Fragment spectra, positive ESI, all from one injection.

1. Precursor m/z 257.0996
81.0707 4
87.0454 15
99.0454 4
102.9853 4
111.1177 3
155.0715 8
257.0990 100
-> Ion formula probably C10H18NaO6+. It comes off at 4.1 min.

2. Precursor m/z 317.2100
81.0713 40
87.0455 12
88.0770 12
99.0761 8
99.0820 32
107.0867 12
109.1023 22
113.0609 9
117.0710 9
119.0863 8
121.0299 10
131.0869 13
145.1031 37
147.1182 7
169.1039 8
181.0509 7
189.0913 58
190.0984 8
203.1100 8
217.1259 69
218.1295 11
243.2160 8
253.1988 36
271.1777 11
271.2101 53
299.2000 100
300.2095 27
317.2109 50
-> Ion formula probably C20H29O3+. It comes off at 4.2 min.

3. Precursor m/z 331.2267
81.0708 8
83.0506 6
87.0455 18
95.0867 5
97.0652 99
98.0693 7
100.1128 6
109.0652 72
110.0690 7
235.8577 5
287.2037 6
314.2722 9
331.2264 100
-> The ion is C21H31O3+. A better scan would help confirm this. It comes off at 4.4 min.
Annotated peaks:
81.0708 C6H9+
95.0867 C7H11+
97.0652 C6H9O+
109.0652 C7H9O+
331.2264 precursor
Possible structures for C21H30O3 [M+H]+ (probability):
hydroxyprogesterone, CC(=O)C1(O)CCC2C3CCC4=CC(=O)CCC4(C)C3CCC21C 0.24
16alpha-hydroxyprogesterone, CC(=O)C1C(O)CC2C3CCC4=CC(=O)CCC4(C)C3CCC21C 0.11
CC(O)C1CCC23OC2(CCC2C3CCC3=CC(=O)CCC32C)C1 0.05
CCC12CCC3C(CCC4=CC(=O)CCC43C)C1CCC2C(=O)O 0.03
not listed 0.57

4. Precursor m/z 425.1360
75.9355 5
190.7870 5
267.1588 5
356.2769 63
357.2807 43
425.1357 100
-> Ion formula probably C22H26KO6+. Some main peaks are unassigned, so the spectrum may be mixed. It comes off at 4.5 min.

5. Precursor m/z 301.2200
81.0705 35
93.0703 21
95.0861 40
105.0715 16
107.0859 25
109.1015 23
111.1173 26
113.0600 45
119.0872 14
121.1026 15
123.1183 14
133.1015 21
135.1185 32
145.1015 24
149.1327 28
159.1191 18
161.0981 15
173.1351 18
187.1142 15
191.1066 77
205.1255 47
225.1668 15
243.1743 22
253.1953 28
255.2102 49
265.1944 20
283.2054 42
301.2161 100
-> Fragments with one fitting formula: 113.0600 C6H9O2+, 111.1173 C8H15+, 109.1015 C8H13+, 95.0861 C7H11+, 93.0703 C7H9+, 81.0705 C6H9+. It comes off at 4.5 min.

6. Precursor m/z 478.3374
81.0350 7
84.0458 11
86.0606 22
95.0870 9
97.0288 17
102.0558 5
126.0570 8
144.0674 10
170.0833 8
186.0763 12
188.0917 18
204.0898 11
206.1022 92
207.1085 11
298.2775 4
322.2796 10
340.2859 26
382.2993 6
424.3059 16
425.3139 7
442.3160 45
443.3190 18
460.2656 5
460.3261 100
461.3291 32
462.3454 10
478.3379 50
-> Likely formula C24H47NO8 ([M+H]+, ion C24H48NO8+). It comes off at 4.6 min.
Annotated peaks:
86.0606 C4H8NO+
97.0288 C5H5O2+
102.0558 C4H8NO2+
186.0763 C8H12NO4+
188.0917 C8H14NO4+
206.1022 C8H16NO5+
340.2859 C20H38NO3+
424.3059 C24H42NO5+ (loss of 3 H2O)
425.3139 C21H45O8+ (loss of C3H3N)
442.3160 C24H44NO6+ (loss of 2 H2O)
478.3379 precursor

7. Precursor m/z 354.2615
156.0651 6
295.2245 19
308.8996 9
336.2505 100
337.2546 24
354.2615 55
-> Ion formula probably C18H37NNaO4+. It comes off at 4.6 min.
Annotated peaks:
295.2245 C16H32NaO3+ (loss of C2H5NO)
336.2505 C18H35NNaO3+ (loss of H2O)
354.2615 precursor

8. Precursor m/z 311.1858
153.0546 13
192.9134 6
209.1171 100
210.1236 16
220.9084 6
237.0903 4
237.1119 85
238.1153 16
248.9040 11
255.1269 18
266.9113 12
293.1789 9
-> Ion formula probably C17H27O5+. It comes off at 4.6 min.
Annotated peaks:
153.0546 C8H9O3+
209.1171 C12H17O3+
237.1119 C13H17O4+ (loss of C4H10O)

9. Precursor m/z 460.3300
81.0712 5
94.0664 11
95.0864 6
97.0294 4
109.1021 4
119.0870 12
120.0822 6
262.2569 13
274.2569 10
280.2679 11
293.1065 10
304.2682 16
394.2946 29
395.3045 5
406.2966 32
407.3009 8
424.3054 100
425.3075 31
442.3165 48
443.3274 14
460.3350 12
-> Mass differences fit C6H12O6 to 280.2679. Fragments with one fitting formula: 95.0864 C7H11+. It comes off at 4.7 min.

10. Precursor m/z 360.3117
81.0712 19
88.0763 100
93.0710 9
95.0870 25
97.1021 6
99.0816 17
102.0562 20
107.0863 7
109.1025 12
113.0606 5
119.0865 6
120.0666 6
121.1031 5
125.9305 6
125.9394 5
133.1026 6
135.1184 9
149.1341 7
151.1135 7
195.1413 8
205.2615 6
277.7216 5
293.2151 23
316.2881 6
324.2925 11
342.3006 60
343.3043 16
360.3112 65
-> Mass differences fit 2 H2O to 324.2925. Formula candidates: C20H42NO4+ (score 0.72, explains 30%). Top candidate: [M+H]+ of C20H41NO4. If C20H42NO4+: assigned ions: 342.3006 C20H40NO3+, 120.0666 C4H10NO3+, 119.0865 C9H11+, 113.0606 C6H9O2+, 107.0863 C8H11+, 102.0562 C4H8NO2+, 99.0816 C6H11O+, 97.1021 C7H13+, 93.0710 C7H9+, 88.0763 C4H10NO+. It comes off at 4.8 min.

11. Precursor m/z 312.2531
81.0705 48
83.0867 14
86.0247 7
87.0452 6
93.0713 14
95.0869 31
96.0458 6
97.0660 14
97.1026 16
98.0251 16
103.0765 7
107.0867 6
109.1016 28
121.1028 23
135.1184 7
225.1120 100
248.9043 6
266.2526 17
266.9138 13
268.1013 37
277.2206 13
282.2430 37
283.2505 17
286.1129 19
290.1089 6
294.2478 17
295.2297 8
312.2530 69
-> The ion is C18H34NO3+. It comes off at 4.8 min.

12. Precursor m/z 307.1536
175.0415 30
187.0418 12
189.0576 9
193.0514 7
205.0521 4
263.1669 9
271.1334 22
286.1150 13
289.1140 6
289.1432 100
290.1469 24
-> Mass differences fit H2O to 289.1432, 2 H2O to 271.1334. Formula candidates: C17H23O5+ (score 0.60, explains 24%). Top candidate: [M+H]+ of C17H22O5. If C17H23O5+: assigned ions: 289.1432 C17H21O4+, 271.1334 C17H19O3+. It comes off at 4.9 min.

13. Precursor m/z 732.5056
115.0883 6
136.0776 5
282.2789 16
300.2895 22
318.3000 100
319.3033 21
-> Formula candidates: C42H70NO9+ (score 0.37, explains 53%). It comes off at 4.9 min.

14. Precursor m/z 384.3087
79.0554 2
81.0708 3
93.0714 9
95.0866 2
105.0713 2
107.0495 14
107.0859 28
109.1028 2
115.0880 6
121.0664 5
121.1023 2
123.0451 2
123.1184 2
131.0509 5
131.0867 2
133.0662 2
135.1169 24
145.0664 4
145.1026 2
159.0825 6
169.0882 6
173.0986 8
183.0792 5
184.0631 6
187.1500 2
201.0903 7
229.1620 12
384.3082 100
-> Fragments with one fitting formula: 135.1169 C10H15+, 123.0451 C7H7O2+, 107.0859 C8H11+, 107.0495 C7H7O+. It comes off at 5.0 min.

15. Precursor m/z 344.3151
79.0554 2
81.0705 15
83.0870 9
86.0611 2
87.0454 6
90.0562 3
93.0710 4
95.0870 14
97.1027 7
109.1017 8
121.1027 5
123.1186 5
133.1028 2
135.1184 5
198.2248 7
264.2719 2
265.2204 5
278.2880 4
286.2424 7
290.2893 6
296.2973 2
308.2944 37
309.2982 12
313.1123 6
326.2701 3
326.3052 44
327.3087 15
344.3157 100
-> The ion is C20H42NO3+. A better scan would help confirm this. It comes off at 5.0 min.

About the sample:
Sample origin: Zea mays
MS platform: Q-Exactive
Method: Q-Exactive LC-MS/MS
Title: 3D-Maize I
